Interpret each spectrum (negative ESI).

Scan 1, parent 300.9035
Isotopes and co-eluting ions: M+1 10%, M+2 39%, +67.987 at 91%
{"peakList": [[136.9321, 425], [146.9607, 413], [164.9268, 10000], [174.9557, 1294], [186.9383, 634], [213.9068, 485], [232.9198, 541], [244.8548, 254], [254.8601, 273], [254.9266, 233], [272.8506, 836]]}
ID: Likely inorganic or metal-containing ion. Retention 1387 s. Collision energy 25.

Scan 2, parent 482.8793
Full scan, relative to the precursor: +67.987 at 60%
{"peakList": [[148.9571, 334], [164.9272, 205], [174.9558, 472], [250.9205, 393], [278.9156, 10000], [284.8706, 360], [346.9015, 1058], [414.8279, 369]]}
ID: Likely inorganic or metal-containing ion. Retention 1386 s. Collision energy 25.

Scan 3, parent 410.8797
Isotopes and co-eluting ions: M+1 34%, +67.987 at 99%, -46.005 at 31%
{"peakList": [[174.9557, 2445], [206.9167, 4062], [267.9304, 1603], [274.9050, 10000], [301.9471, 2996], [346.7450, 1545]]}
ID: Likely inorganic or metal-containing ion. Retention 1387 s. Collision energy 25.

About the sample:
Sample origin: Homo sapiens
Acquired on: ABI Sciex 6600 TripleTOF
Genotype: wild type
Strain: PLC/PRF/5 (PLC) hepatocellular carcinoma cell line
Material: Cultured cells
Run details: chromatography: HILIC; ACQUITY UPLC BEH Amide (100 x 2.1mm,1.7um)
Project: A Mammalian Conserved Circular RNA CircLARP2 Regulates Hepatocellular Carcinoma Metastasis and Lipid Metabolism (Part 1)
